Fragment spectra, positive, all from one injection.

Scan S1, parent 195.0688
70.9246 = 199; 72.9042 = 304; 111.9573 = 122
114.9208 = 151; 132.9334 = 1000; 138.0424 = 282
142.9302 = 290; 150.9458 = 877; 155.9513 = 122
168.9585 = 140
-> Likely inorganic or metal-containing ion. It comes off at 570 s.

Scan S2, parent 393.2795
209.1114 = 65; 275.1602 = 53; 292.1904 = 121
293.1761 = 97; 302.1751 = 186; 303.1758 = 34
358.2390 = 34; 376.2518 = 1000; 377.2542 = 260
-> Mass differences fit NH3 to 376.2518. Tentative formulas, best first: C19H41N2O4S+ (29% of fragment height). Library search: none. It comes off at 267 s.

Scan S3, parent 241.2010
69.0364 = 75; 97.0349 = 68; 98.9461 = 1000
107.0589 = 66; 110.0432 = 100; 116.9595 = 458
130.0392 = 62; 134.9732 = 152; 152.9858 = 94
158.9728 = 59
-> No formula scored well. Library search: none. It comes off at 278 s.

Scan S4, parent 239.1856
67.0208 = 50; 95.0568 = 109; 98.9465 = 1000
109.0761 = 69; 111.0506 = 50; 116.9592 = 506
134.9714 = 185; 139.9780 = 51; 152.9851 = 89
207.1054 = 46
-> Likely inorganic or metal-containing ion. It comes off at 282 s.

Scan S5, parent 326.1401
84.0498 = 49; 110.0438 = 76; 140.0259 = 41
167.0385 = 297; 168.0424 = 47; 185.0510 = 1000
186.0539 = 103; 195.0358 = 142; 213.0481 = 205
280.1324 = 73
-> Ion formula probably C19H20NO4+. A better scan would help confirm this. Some main peaks are unassigned, so the spectrum may be mixed. It comes off at 244 s.

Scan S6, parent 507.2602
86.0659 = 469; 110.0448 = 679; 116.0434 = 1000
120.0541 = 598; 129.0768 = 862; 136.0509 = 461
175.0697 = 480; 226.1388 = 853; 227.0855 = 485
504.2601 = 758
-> No formula scored well. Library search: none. It comes off at 231 s.

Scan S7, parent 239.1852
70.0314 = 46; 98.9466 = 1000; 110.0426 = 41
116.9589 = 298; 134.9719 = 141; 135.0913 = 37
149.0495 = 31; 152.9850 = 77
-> Likely inorganic or metal-containing ion. It comes off at 284 s.

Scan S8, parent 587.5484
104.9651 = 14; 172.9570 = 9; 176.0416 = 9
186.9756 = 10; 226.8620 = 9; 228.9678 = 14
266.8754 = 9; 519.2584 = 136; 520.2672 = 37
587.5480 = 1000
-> Likely inorganic or metal-containing ion. A better scan would help confirm this. It comes off at 426 s.

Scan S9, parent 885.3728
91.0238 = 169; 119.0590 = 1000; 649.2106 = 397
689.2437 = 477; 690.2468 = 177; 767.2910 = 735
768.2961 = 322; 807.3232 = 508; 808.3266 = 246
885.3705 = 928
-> Ion formula probably C42H61O20+. This ion alone may not settle the call. It comes off at 398 s.

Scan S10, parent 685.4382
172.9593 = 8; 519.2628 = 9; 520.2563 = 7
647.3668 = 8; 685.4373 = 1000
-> Ion formula probably C42H63NaO4P+. This ion alone may not settle the call. It comes off at 486 s.

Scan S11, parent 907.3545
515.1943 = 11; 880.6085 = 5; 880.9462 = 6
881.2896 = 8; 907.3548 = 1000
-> Ion formula probably C42H60NaO20+. A better scan would help confirm this. It comes off at 395 s.

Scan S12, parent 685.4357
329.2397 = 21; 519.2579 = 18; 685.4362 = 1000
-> Tentatively Tris(2,4-di-tert-butylphenyl)phosphate, CC(C)(C)c1ccc(OP(=O)(Oc2ccc(C(C)(C)C)cc2C(C)(C)C)Oc2ccc(C(C)(C)C)cc2C(C)(C)C)c(C(C)(C)C)c1 (C42H63O4P, [M+Na]+). This ion alone may not settle the call. It comes off at 396 s.

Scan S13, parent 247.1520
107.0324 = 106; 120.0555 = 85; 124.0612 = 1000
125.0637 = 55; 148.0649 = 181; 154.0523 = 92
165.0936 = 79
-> No formula scored well. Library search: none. It comes off at 376 s.

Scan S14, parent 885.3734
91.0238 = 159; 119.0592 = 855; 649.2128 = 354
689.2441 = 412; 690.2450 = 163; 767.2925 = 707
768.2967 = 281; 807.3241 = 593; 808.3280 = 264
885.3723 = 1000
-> Ion formula probably C42H61O20+. This ion alone may not settle the call. It comes off at 396 s.

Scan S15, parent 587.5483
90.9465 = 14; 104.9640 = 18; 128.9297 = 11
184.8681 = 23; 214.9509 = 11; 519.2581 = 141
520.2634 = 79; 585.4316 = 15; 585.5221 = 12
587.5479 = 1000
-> Likely inorganic or metal-containing ion. A better scan would help confirm this. It comes off at 423 s.

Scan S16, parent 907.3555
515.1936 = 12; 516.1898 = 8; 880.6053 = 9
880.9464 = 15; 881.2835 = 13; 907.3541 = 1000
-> Ion formula probably C42H60NaO20+. A better scan would help confirm this. It comes off at 400 s.

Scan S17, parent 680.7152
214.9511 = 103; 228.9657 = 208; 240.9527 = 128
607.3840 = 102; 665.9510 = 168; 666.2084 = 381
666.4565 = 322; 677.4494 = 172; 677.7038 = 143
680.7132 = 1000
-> Likely inorganic or metal-containing ion. A better scan would help confirm this. It comes off at 441 s.

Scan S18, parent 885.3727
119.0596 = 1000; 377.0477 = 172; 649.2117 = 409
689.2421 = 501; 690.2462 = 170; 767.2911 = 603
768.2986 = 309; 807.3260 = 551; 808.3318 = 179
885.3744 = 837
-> Ion formula probably C42H61O20+. This ion alone may not settle the call. It comes off at 400 s.

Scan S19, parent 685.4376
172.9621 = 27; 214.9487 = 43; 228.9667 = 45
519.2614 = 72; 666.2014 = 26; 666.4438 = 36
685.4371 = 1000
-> Ion formula probably C42H63NaO4P+. This ion alone may not settle the call. It comes off at 392 s.

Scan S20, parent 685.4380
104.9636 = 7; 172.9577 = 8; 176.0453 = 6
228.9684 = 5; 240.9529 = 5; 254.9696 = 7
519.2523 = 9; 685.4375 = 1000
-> Ion formula probably C42H63NaO4P+. This ion alone may not settle the call. It comes off at 483 s.

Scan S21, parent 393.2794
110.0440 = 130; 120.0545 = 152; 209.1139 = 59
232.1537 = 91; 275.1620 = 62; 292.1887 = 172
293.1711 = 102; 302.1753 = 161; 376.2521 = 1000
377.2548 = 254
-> Mass differences fit NH3 to 376.2521. Tentative formulas, best first: C19H41N2O4S+ (34% of fragment height). The first would be C19H40N2O4S as [M+H]+. Under C19H41N2O4S+: assigned ions: 376.2521 C19H38NO4S+, 232.1537 C11H22NO4+, 110.0440 C2H8NO4+. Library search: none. It comes off at 269 s.

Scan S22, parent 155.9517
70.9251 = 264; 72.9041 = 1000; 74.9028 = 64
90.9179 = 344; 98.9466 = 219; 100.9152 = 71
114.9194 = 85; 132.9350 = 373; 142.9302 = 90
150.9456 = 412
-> Likely inorganic or metal-containing ion. It comes off at 569 s.

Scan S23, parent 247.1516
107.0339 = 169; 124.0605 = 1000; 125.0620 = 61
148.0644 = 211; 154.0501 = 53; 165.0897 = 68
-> No formula scored well. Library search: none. It comes off at 417 s.

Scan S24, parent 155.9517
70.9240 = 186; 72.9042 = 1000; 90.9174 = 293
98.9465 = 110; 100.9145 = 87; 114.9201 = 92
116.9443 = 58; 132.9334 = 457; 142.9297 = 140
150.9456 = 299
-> Likely inorganic or metal-containing ion. It comes off at 569 s.

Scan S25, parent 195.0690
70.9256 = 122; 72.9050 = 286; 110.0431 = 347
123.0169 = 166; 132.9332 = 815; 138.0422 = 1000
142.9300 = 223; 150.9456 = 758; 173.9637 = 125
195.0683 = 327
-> Likely inorganic or metal-containing ion. It comes off at 568 s.

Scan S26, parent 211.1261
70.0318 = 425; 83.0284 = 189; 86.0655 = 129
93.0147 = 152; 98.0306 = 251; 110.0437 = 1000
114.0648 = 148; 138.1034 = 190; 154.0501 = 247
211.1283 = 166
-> No formula scored well. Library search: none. It comes off at 220 s.

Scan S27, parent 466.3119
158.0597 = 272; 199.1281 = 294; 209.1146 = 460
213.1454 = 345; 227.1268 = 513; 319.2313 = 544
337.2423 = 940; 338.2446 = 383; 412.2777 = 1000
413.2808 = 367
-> Mass differences fit 3 H2O to 412.2777. No formula scored well. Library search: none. It comes off at 232 s.

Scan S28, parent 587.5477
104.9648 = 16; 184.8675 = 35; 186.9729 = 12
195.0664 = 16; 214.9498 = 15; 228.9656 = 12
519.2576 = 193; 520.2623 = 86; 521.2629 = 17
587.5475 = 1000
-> Likely inorganic or metal-containing ion. A better scan would help confirm this. It comes off at 422 s.

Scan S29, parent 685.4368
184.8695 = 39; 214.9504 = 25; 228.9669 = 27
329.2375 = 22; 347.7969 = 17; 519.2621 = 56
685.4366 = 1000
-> Tentatively Tris(2,4-di-tert-butylphenyl)phosphate, CC(C)(C)c1ccc(OP(=O)(Oc2ccc(C(C)(C)C)cc2C(C)(C)C)Oc2ccc(C(C)(C)C)cc2C(C)(C)C)c(C(C)(C)C)c1 (C42H63O4P, [M+Na]+). This ion alone may not settle the call. It comes off at 394 s.
Peak assignments: 519.2621 = C30H41NaO4P+; 685.4366 = C42H63NaO4P+ (precursor)

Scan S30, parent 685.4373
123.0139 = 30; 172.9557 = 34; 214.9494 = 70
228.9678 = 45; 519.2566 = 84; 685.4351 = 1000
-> Composition C42H63NaO4P+; not identified further. This ion alone may not settle the call. It comes off at 388 s.

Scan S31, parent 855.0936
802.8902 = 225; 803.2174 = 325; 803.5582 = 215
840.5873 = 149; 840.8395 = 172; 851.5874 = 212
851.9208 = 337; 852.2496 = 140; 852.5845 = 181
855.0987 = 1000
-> No formula scored well. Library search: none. It comes off at 530 s.

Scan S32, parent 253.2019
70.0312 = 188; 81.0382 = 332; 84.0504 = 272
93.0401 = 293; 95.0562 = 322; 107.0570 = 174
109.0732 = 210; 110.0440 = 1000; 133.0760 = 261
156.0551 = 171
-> No formula scored well. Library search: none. It comes off at 235 s.

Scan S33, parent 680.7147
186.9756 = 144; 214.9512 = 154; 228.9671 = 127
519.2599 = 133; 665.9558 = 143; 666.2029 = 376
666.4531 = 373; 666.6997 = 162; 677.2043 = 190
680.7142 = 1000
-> Likely inorganic or metal-containing ion. A better scan would help confirm this. It comes off at 443 s.

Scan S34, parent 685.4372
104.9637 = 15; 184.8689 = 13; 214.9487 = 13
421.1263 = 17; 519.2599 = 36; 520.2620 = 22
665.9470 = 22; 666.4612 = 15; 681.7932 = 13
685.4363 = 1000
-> Ion formula probably C42H63NaO4P+. This ion alone may not settle the call. It comes off at 411 s.

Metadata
Source: Paenibacillus
Mass spectrometer: impact HD
This injection: material: bacterial culture extract; time: 48 h; medium: Nutrient Broth
Study: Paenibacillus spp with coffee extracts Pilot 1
Keywords: Paenibacillus, Coffee
MassIVE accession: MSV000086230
